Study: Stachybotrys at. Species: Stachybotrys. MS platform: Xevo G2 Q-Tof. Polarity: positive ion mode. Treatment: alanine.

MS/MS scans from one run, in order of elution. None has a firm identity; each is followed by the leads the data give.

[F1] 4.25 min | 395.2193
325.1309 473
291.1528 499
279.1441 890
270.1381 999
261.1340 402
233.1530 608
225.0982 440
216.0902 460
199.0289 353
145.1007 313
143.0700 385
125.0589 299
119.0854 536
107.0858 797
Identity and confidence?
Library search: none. No confident formula. Fragments with one fitting formula: 145.1007 C11H13+, 119.0854 C9H11+, 107.0858 C8H11+.

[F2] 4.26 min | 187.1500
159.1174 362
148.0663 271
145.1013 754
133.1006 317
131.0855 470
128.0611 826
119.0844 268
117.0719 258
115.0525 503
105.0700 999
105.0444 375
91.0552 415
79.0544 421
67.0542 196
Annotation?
The ion is C14H19+.

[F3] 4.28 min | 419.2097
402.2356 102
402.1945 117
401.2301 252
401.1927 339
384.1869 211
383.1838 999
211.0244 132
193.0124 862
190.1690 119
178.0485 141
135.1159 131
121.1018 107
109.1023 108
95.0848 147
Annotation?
C23H31O7+; most likely C23H30O7 as [M+H]+. No structure assigned.
Fragment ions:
401.1927 = C23H29O6+ loss of H2O
383.1838 = C23H27O5+ loss of 2 H2O
211.0244 = C9H7O6+
193.0124 = C9H5O5+
135.1159 = C10H15+
121.1018 = C9H13+
95.0848 = C7H11+
Chance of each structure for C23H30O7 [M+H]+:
CC1CCC2C(C)(C)C(O)C(O)CC2(C)C12Cc1c(O)cc3c(c1O2)C(=O)OC3O, p=0.15
MX-1, CC1CCC2C(C)(C)C(O)C(O)CC2(C)C12Cc1c(O)cc(C=O)c(C(=O)O)c1O2, p=0.15
CC(C)=CCCC(C)=CCCC1(C)Oc2c(c(O)cc(C(=O)O)c2C(=O)O)CC1O, p=0.11
CC1CCC2C(C)(C)C(O)C(O)CC2(C)C12Cc1c(O)cc(C(=O)O)c(C=O)c1O2, p=0.04
none of these, p=0.55

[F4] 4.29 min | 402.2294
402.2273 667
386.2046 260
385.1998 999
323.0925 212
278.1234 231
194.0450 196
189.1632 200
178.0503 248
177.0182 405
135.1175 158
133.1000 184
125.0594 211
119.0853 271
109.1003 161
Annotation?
C23H32NO5+; most likely C23H31NO5 as [M+H]+. No structure assigned.
Fragment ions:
402.2273 = C23H32NO5+ (precursor)
385.1998 = C23H29O5+ loss of NH3
194.0450 = C9H8NO4+
189.1632 = C14H21+
178.0503 = C9H8NO3+
177.0182 = C9H5O4+
135.1175 = C10H15+
133.1000 = C10H13+
125.0594 = C7H9O2+
119.0853 = C9H11+
109.1003 = C8H13+

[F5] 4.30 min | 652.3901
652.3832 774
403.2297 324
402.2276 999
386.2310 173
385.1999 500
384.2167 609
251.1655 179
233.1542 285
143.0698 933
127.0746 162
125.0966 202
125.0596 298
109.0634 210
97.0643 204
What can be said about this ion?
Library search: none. Tentative formulas, best first: C38H54NO8+ (85% of fragment height). Fragments with one fitting formula: 125.0966 C8H13O+.

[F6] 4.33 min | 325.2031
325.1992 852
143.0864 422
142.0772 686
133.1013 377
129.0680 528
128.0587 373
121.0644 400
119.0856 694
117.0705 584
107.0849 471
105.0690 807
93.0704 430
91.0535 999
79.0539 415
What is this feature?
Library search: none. No confident formula. Fragments with one fitting formula: 133.1013 C10H13+, 119.0856 C9H11+, 117.0705 C9H9+, 107.0849 C8H11+, 105.0690 C8H9+, 93.0704 C7H9+, 91.0535 C7H7+, 79.0539 C6H7+. Commonly read as 91.0535 (benzyl or tropylium), though other structures fit.

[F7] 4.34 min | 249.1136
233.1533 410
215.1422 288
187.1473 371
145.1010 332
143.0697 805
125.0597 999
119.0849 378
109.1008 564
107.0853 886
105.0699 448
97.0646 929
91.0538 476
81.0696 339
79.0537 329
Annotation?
Best ion formula, uncertain: C14H17O4+.
Fragment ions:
145.1010 = C11H13+
143.0697 = C7H11O3+
125.0597 = C7H9O2+
119.0849 = C9H11+
109.1008 = C8H13+
107.0853 = C8H11+
105.0699 = C8H9+
97.0646 = C6H9O+
91.0538 = C7H7+
81.0696 = C6H9+
79.0537 = C6H7+

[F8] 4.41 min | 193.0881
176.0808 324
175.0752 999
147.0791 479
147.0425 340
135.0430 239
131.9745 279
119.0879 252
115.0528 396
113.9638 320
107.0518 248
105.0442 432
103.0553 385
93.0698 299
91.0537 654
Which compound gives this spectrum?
The ion is C11H13O3+.
